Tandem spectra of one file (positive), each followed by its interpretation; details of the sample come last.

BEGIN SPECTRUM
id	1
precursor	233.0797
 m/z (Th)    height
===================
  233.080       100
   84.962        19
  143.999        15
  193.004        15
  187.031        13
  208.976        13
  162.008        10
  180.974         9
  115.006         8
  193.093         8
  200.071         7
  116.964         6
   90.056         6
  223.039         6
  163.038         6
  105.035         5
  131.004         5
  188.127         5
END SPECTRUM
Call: Best ion formula, uncertain: C11H14NaO4+. This ion alone may not settle the call. It comes off at 0.7 min.

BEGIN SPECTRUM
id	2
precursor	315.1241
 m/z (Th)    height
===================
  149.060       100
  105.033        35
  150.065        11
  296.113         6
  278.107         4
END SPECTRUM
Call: Tentatively Diethylene glycol dibenzoate, O=C(OCCOCCOC(=O)c1ccccc1)c1ccccc1 (C18H18O5, [M+H]+). This scan alone may not settle the call. Confidence 0.56. It comes off at 0.7 min.
Candidates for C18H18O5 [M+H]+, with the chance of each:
Diethylene glycol dibenzoate, O=C(OCCOCCOC(=O)c1ccccc1)c1ccccc1 (0.56)
2,2'-[Oxybis(2,1-ethanediyloxy)]dibenzaldehyde, O=Cc1ccccc1OCCOCCOc1ccccc1C=O (0.06)
not listed (0.38)

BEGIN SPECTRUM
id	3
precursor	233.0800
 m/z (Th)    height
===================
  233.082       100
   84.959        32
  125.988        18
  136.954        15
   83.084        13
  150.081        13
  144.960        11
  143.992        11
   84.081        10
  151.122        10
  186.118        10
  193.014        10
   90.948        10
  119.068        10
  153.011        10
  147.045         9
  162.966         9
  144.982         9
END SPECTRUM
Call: Fragments with one fitting formula: 84.081 C5H10N+. Possible markers: 84.081 (lysine or pipecolate immonium). It comes off at 0.7 min.

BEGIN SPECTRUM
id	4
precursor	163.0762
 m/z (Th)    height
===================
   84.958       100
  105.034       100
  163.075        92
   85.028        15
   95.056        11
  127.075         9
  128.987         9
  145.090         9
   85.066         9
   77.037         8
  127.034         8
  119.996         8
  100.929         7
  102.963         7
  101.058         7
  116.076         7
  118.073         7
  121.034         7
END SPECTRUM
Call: Ion formula C10H11O2+; adduct and structure open. Possibly formed in the source. Confidence 0.99. It comes off at 0.7 min.

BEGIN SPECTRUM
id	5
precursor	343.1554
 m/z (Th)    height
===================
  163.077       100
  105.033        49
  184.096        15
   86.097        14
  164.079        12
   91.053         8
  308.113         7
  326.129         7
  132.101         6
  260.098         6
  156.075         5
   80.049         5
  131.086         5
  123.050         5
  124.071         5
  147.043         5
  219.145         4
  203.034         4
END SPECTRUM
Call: Fragments with one fitting formula: 131.086 C10H11+, 86.097 C5H12N+, 80.049 C5H6N+. It comes off at 0.7 min.

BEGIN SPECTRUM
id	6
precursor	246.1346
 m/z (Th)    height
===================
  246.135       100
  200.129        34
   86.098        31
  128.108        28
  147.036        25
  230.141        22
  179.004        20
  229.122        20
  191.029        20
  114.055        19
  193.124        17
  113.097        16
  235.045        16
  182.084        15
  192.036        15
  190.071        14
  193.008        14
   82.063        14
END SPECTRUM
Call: Ion formula C11H20NO5+; adduct and structure open. It comes off at 0.7 min.

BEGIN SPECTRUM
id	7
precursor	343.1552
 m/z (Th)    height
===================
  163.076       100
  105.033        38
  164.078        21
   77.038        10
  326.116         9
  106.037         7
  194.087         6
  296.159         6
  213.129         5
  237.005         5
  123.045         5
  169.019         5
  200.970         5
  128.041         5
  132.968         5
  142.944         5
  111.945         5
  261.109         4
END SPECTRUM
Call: Tentatively Di(propylene glycol) dibenzoate, CC(COCC(C)OC(=O)c1ccccc1)OC(=O)c1ccccc1 (C20H22O5, [M+H]+). Class: Benzene and substituted derivatives. Confidence 0.52. It comes off at 0.7 min.
Candidates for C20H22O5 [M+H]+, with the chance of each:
Di(propylene glycol) dibenzoate, CC(COCC(C)OC(=O)c1ccccc1)OC(=O)c1ccccc1 (0.52)
2-(2-benzoyloxypropoxy)propyl benzoate, CC(COC(=O)c1ccccc1)OCC(C)OC(=O)c1ccccc1 (0.08)
3-(3-benzoyloxypropoxy)propyl benzoate, O=C(OCCCOCCCOC(=O)c1ccccc1)c1ccccc1 (0.06)
not listed (0.34)

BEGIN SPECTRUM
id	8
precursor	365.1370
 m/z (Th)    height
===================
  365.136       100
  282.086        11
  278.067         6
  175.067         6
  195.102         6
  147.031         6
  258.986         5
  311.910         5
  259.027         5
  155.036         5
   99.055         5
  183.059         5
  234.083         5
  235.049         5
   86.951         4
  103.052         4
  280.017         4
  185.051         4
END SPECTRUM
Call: Ion formula C20H22NaO5+; adduct and structure open. This ion alone may not settle the call. It comes off at 0.8 min.

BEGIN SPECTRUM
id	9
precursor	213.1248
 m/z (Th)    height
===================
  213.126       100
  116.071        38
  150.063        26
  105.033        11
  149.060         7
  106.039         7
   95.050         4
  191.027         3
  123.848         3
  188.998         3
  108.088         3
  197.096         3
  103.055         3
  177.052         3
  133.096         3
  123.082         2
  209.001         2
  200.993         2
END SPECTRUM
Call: Fragments with one fitting formula: 116.071 C5H10NO2+, 103.055 C8H7+. It comes off at 0.8 min.

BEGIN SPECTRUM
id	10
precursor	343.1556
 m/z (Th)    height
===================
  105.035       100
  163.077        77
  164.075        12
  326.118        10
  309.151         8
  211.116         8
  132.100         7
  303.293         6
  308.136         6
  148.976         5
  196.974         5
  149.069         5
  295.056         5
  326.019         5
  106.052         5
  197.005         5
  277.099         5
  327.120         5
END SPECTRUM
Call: [M+H]+ of C20H22O5; probably Di(propylene glycol) dibenzoate, CC(COCC(C)OC(=O)c1ccccc1)OC(=O)c1ccccc1 or a near isomer. Class: Benzene and substituted derivatives. Confidence 0.75. It comes off at 0.8 min.
Candidates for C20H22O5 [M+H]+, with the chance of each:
Di(propylene glycol) dibenzoate, CC(COCC(C)OC(=O)c1ccccc1)OC(=O)c1ccccc1 (0.43)
2-(2-benzoyloxypropoxy)propyl benzoate, CC(COC(=O)c1ccccc1)OCC(C)OC(=O)c1ccccc1 (0.09)
3-(3-benzoyloxypropoxy)propyl benzoate, O=C(OCCCOCCCOC(=O)c1ccccc1)c1ccccc1 (0.08)
3-(2-benzoyloxypropoxy)propyl benzoate, CC(COCCCOC(=O)c1ccccc1)OC(=O)c1ccccc1 (0.04)
not listed (0.36)

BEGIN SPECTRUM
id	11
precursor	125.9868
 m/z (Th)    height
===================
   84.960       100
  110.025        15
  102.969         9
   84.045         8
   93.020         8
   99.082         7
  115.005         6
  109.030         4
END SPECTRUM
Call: Probably not a sample metabolite as such: calcium adduct ion, CaC3H4NO2+. Confidence 0.65. It comes off at 0.8 min.

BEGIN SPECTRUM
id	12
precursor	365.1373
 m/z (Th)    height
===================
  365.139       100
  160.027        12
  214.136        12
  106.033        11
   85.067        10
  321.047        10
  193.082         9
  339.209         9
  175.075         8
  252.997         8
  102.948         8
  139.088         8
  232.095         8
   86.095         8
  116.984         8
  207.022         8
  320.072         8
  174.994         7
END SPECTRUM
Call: No annotation. It comes off at 0.8 min.

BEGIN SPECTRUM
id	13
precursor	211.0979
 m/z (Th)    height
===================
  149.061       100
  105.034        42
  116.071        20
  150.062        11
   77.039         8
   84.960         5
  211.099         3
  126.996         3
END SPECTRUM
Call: Ion formula C11H15O4+; adduct and structure open. This scan alone may not settle the call. Some main peaks are unassigned, so the spectrum may be mixed. It comes off at 0.8 min.

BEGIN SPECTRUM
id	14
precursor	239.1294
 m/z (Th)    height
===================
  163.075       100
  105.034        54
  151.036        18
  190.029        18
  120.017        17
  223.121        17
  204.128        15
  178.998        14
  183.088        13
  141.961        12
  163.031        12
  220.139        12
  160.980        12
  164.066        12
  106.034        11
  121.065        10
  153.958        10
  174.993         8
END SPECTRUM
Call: Ion formula C13H19O4+; adduct and structure open. This scan alone may not settle the call. Some main peaks are unassigned, so the spectrum may be mixed. It comes off at 0.8 min.

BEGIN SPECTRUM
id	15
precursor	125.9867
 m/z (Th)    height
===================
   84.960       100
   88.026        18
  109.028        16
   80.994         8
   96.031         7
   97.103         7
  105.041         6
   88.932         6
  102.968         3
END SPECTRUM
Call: Reads as inorganic or metal-containing ion. Confidence 0.80. It comes off at 0.8 min.

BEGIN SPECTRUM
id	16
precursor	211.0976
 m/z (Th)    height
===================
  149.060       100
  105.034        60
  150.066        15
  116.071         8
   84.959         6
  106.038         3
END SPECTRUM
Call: Likely 2-(2-Hydroxyethoxy)ethyl benzoate, O=C(OCCOCCO)c1ccccc1 (C11H14O4, [M+H]+). This scan alone may not settle the call. Confidence 0.77. It comes off at 0.8 min.
Candidates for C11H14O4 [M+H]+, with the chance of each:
2-(2-Hydroxyethoxy)ethyl benzoate, O=C(OCCOCCO)c1ccccc1 (0.77)
not listed (0.23)

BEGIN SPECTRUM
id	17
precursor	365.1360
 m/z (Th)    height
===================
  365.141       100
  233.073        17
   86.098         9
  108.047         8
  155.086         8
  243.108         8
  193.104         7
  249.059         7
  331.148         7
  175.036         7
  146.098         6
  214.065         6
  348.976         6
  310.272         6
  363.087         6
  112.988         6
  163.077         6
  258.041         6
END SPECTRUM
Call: Losses from the precursor: H2S to 331.148. Fragments with one fitting formula: 155.086 C12H11+. It comes off at 0.8 min.

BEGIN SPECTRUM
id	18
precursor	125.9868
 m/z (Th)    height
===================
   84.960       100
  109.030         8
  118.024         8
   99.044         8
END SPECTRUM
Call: Reads as inorganic or metal-containing ion. This scan alone may not settle the call. Confidence 0.78. It comes off at 0.8 min.

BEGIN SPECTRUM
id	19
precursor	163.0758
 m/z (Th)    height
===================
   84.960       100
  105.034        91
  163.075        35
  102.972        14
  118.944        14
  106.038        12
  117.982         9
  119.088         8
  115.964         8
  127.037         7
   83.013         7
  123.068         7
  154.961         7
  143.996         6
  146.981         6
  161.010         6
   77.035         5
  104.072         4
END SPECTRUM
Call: Ion formula C10H11O2+; adduct and structure open. Possibly formed in the source. Some main peaks are unassigned, so the spectrum may be mixed. It comes off at 0.8 min.

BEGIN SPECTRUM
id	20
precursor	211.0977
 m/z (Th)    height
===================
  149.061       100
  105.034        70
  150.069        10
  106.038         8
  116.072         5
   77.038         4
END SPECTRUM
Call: Likely 2-(2-Hydroxyethoxy)ethyl benzoate, O=C(OCCOCCO)c1ccccc1 (C11H14O4, [M+H]+). Class: Benzene and substituted derivatives. This scan alone may not settle the call. Confidence 0.77. It comes off at 0.8 min.
Candidates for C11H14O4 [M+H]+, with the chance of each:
2-(2-Hydroxyethoxy)ethyl benzoate, O=C(OCCOCCO)c1ccccc1 (0.77)
not listed (0.23)

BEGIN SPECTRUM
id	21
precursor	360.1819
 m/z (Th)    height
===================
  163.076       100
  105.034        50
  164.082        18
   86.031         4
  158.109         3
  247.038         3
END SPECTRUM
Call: Fragment formulas: 163.076 C10H11O2+, 105.034 C7H5O+. [M+NH4]+ of C20H22O5; probably Di(propylene glycol) dibenzoate, CC(COCC(C)OC(=O)c1ccccc1)OC(=O)c1ccccc1 or a near isomer. Class: Benzene and substituted derivatives. Confidence 0.80. It comes off at 0.8 min.
Candidates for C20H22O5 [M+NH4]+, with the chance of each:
Di(propylene glycol) dibenzoate, CC(COCC(C)OC(=O)c1ccccc1)OC(=O)c1ccccc1 (0.45)
2-(2-benzoyloxypropoxy)propyl benzoate, CC(COC(=O)c1ccccc1)OCC(C)OC(=O)c1ccccc1 (0.14)
2-(1-benzoyloxypropan-2-yloxy)propyl benzoate, CC(COC(=O)c1ccccc1)OC(C)COC(=O)c1ccccc1 (0.06)
3-(3-benzoyloxypropoxy)propyl benzoate, O=C(OCCCOCCCOC(=O)c1ccccc1)c1ccccc1 (0.04)
not listed (0.31)

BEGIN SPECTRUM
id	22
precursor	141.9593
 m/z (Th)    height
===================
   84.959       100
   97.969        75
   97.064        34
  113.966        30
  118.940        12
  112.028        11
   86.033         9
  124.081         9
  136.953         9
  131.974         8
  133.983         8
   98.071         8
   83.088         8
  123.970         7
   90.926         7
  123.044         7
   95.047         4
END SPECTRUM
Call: Reads as inorganic or metal-containing ion. Confidence 0.80. It comes off at 0.8 min.

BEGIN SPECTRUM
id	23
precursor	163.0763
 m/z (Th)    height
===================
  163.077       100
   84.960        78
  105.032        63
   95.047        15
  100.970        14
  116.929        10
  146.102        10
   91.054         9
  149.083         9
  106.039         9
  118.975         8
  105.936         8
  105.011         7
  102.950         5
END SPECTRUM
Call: Ion formula C10H11O2+; adduct and structure open. This scan alone may not settle the call. It comes off at 0.8 min.

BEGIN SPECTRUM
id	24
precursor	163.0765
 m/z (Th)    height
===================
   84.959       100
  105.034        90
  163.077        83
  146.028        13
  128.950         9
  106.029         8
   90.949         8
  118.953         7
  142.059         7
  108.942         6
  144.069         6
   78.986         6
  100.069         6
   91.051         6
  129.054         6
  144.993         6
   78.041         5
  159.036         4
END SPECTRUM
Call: Ion formula C10H11O2+; adduct and structure open. This scan alone may not settle the call. It comes off at 0.8 min.

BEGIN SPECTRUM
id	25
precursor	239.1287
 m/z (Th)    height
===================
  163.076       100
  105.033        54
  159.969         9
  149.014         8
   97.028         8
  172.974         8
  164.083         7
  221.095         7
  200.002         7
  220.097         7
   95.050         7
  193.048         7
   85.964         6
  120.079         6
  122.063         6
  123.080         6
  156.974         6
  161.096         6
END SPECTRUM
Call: Likely formula C13H18O4 ([M+H]+, ion C13H19O4+). Confidence 0.81. It comes off at 0.9 min.

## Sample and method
Organism: Homo sapiens
Mass spectrometer: maXis
This injection: treatment: antibiotic use within <1 week; material: stool; clinical group: born by C-section; extract: 90% EtOH
Project: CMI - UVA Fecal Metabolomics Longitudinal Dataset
Tags: CMI, GNPS, Fecal, Metabolomics
